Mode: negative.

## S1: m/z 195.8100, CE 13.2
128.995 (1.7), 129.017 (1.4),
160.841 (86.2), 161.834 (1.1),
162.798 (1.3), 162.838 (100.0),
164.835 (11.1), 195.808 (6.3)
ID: Reads as inorganic or metal-containing ion. Estimated probability 0.80. RT = 636 s

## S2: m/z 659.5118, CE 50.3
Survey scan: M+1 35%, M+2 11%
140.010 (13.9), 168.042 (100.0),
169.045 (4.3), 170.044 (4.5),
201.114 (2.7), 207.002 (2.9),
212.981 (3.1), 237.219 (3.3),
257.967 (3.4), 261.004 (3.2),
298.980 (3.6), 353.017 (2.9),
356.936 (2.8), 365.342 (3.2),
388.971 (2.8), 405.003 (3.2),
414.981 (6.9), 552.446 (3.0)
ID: A weak lead: SM 31:1;O2, C36H73N2O6P, [M-H]-. A better scan would help confirm this. Estimated probability 0.69. RT = 641 s

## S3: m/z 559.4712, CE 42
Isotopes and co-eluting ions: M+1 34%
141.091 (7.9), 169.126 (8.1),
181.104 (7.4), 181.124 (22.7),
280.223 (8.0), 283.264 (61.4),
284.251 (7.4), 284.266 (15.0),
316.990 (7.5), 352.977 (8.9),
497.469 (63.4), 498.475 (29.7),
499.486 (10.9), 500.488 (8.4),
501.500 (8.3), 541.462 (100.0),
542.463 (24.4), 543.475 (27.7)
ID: Neutral losses: H2O to 541.462. Formula candidates: C33H67O4S- 0.21. RT = 642 s

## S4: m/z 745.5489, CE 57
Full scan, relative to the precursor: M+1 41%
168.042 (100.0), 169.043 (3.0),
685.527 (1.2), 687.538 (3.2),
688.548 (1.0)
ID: A weak lead: SM 33:2;O2, C38H75N2O6P, [M+CH3COO]-. This ion alone may not settle the call. Estimated probability 0.60. RT = 642 s

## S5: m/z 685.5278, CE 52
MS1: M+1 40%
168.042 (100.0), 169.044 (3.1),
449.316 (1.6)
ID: Likely the lipid SM 33:2;O2 (C38H75N2O6P, [M-H]-). A better scan would help confirm this. Estimated probability 0.73. RT = 646 s

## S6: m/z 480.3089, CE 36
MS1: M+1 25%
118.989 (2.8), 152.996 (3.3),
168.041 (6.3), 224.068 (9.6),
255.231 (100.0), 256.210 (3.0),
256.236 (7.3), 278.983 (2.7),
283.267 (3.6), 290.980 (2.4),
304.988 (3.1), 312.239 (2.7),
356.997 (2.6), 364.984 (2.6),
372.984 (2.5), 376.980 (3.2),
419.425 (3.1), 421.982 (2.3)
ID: Ion C23H47NO7P-, likely [M-H]- of C23H48NO7P; structure open. Likely class: Glycerophospholipids. A better scan would help confirm this. Estimated probability 0.78. RT = 647 s.
Possible structures for C23H48NO7P [M-H]- (probability): CCCCCCCCCCCCCCCC(=O)OCC(O)COP(=O)(O)OCCN(C)C: 0.18 | CCCCCCCCCCCCCCCC(=O)OC(COCC)COP(=O)(O)OCCN: 0.04 | other: 0.78

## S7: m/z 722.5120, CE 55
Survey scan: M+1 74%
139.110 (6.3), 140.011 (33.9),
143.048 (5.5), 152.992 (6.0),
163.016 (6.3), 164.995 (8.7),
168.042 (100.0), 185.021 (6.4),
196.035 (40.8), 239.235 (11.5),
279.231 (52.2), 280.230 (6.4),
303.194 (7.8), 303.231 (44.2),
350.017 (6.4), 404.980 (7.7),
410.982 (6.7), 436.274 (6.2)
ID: Likely the lipid PE O-36:5 (C41H74NO7P, [M-H]-). A better scan would help confirm this. Estimated probability 0.77. RT = 654 s

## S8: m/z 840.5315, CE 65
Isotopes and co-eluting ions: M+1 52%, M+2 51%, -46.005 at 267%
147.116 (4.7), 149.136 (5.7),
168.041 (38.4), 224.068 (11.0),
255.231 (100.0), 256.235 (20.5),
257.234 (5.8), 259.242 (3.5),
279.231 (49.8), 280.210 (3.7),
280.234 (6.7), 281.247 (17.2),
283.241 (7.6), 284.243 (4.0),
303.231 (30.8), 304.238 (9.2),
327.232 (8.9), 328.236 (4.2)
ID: Fragment formulas: 303.231 C20H31O2-, 281.247 C18H33O2-, 279.231 C18H31O2-, 255.231 C16H31O2-, 224.068 C7H15NO5P-, 168.041 C4H11NO4P-. Tentative composition C45H79NO11P-. Estimated probability 0.53. RT = 655 s

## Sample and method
Source: Homo sapiens
Instrument: Agilent 6550 QTOF
Preparation in this study: Chloroform-methanol (2:1) extraction split into aqueous and organic fractions, reconstituted in methanol-water with reserpine internal standard; HILIC and RPLC on Agilent 6550 Q-TOF, positive and negative ionization.
Clinical group: unexplained infertility
Method: RPLC negative mode
Material: follicular fluid
Sample: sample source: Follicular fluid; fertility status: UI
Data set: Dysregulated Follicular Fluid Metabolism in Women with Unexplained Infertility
